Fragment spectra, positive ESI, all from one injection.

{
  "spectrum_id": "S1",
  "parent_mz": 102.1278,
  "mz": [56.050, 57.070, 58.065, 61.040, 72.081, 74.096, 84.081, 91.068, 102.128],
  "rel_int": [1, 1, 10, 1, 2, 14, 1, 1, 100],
  "annotation": ["", "C4H9+ loss of C2H7N", "C3H8N+ loss of C3H8", "", "C4H10N+ loss of C2H6", "C4H12N+ loss of C2H4", "", "", "C6H16N+ (precursor)"]
}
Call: [M+H]+ of C6H15N, probably Triethylamine, CCN(CC)CC. Confidence 0.78. Eluted at 276 s.
Possible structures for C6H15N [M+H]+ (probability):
  Triethylamine, CCN(CC)CC: 78%
  something else: 22%

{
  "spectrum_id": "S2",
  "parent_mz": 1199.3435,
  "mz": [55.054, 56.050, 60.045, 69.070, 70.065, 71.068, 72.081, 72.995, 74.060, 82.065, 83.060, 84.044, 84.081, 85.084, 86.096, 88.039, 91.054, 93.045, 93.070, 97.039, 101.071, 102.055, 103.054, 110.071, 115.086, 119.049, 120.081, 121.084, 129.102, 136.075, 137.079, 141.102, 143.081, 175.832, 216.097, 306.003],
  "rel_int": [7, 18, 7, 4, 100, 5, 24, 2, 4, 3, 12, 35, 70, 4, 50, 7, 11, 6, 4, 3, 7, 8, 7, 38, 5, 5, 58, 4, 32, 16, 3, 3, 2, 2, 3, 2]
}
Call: By mass alone: 136.075 C8H10NO+, 129.102 C6H13N2O+, 120.081 C8H10N+, 119.049 C8H7O+, 110.071 C5H8N3+, 103.054 C8H7+, 102.055 C4H8NO2+, 101.071 C4H9N2O+, 93.045 C5H5N2+, 91.054 C7H7+, 88.039 C3H6NO2+, 86.096 C5H12N+, 84.081 C5H10N+, 84.044 C4H6NO+, 83.060 C4H7N2+, 72.081 C4H10N+, 70.065 C4H8N+, 60.045 C2H6NO+, 56.050 C3H6N+, 55.054 C4H7+. Possible markers: 136.075 (tyrosine immonium), 120.081 (phenylalanine immonium), 110.071 (histidine immonium). Eluted at 292 s.

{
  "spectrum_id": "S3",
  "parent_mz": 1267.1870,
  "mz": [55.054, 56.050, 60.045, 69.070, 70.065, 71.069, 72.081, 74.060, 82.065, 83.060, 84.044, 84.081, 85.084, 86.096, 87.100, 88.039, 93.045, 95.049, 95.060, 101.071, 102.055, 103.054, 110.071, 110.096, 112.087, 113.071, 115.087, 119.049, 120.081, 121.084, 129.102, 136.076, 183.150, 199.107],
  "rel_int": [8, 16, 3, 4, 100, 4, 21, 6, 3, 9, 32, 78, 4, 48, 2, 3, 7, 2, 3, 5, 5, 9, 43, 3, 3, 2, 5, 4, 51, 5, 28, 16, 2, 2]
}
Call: By mass alone: 136.076 C8H10NO+, 129.102 C6H13N2O+, 120.081 C8H10N+, 115.087 C5H11N2O+, 110.071 C5H8N3+, 103.054 C8H7+, 102.055 C4H8NO2+, 101.071 C4H9N2O+, 93.045 C5H5N2+, 86.096 C5H12N+, 84.081 C5H10N+, 84.044 C4H6NO+, 83.060 C4H7N2+, 74.060 C3H8NO+, 72.081 C4H10N+, 70.065 C4H8N+, 56.050 C3H6N+, 55.054 C4H7+. Possible markers: 136.076 (tyrosine immonium), 120.081 (phenylalanine immonium), 110.071 (histidine immonium). Eluted at 292 s.

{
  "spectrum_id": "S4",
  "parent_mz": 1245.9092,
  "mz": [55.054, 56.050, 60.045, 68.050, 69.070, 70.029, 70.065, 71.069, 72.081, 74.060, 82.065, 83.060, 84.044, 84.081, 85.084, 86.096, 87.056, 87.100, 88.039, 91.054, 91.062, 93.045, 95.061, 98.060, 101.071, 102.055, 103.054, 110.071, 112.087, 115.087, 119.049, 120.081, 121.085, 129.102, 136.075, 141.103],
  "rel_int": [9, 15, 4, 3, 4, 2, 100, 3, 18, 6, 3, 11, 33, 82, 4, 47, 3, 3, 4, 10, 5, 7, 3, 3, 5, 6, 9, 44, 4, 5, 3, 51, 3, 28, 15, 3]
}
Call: By mass alone: 136.075 C8H10NO+, 129.102 C6H13N2O+, 120.081 C8H10N+, 110.071 C5H8N3+, 103.054 C8H7+, 102.055 C4H8NO2+, 101.071 C4H9N2O+, 93.045 C5H5N2+, 91.054 C7H7+, 86.096 C5H12N+, 84.081 C5H10N+, 84.044 C4H6NO+, 83.060 C4H7N2+, 74.060 C3H8NO+, 72.081 C4H10N+, 70.065 C4H8N+, 56.050 C3H6N+, 55.054 C4H7+. Possible markers: 136.075 (tyrosine immonium), 120.081 (phenylalanine immonium), 110.071 (histidine immonium). Eluted at 293 s.

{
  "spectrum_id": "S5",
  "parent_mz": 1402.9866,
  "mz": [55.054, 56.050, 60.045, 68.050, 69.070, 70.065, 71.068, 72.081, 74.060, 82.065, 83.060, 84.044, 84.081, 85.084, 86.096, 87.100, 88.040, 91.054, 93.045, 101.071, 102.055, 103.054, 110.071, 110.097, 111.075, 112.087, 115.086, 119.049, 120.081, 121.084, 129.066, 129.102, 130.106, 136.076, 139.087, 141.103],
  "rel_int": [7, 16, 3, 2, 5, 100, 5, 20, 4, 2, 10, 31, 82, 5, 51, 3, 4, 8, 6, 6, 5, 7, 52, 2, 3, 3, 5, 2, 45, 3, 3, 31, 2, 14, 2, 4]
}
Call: By mass alone: 136.076 C8H10NO+, 129.102 C6H13N2O+, 120.081 C8H10N+, 115.086 C5H11N2O+, 110.071 C5H8N3+, 103.054 C8H7+, 102.055 C4H8NO2+, 101.071 C4H9N2O+, 93.045 C5H5N2+, 91.054 C7H7+, 86.096 C5H12N+, 84.081 C5H10N+, 84.044 C4H6NO+, 83.060 C4H7N2+, 72.081 C4H10N+, 70.065 C4H8N+, 56.050 C3H6N+, 55.054 C4H7+. Possible markers: 120.081 (phenylalanine immonium), 110.071 (histidine immonium), 86.096 (leucine or isoleucine immonium). Eluted at 294 s.

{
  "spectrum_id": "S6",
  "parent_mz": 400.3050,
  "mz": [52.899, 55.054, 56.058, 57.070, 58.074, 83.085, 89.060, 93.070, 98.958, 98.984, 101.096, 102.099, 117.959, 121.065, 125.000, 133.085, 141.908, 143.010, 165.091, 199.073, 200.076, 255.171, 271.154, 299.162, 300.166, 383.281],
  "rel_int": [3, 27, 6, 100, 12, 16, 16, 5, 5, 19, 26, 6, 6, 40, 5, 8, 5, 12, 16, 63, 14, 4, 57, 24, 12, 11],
  "annotation": ["", "C4H7+", "", "C4H9+", "", "C6H11+", "", "C7H9+", "", "", "C6H13O+", "", "", "C8H9O+", "", "", "", "", "C10H13O2+", "", "", "", "C14H23O5+ loss of C8H19N", "", "", ""]
}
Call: Tentatively Triton X-45(n=4), CC(C)(C)CC(C)(C)c1ccc(OCCOCCOCCOCCO)cc1 or a related isomer (C22H38O5, [M+NH4]+). Confidence 0.50. Eluted at 459 s.
Possible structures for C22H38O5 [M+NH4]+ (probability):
  Triton X-45(n=4), CC(C)(C)CC(C)(C)c1ccc(OCCOCCOCCOCCO)cc1: 34%
  something else: 66%

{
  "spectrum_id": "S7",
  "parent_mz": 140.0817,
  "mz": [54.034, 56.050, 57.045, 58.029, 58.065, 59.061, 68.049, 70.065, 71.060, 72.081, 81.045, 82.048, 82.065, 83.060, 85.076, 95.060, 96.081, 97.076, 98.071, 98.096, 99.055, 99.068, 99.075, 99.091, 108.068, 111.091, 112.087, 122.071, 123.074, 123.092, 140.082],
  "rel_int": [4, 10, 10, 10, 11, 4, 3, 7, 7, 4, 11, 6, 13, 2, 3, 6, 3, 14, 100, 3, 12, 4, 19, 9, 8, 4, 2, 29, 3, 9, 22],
  "annotation": ["C3H4N+ loss of C3H6N2O", "C3H6N+ loss of C3H4N2O", "C2H5N2+ loss of C4H5NO", "C2H4NO+ loss of C4H6N2", "C3H8N+ loss of C3H2N2O", "", "", "C4H8N+ loss of C2H2N2O", "C3H7N2+ loss of C3H3NO", "", "C4H5N2+ loss of C2H5NO", "", "C5H8N+ loss of CH2N2O", "", "", "C5H7N2+ loss of CH3NO", "", "C5H9N2+ loss of HNCO", "C4H8N3+ loss of C2H2O", "", "C4H7N2O+ loss of C2H3N", "", "", "", "", "", "", "C6H8N3+ loss of H2O", "", "", "C6H10N3O+ (precursor)"]
}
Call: Composition C6H10N3O+; not identified further. A better scan would help confirm this. Confidence 0.97. Eluted at 600 s.

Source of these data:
Organism: Mus musculus
Acquired on: Q Exactive
Sample: genotype: wild type; material: gallbladder; extract: 70% methanol
Dataset: BAAT knockout mouse metabolome
Tags: Mouse, bile acid, BAAT
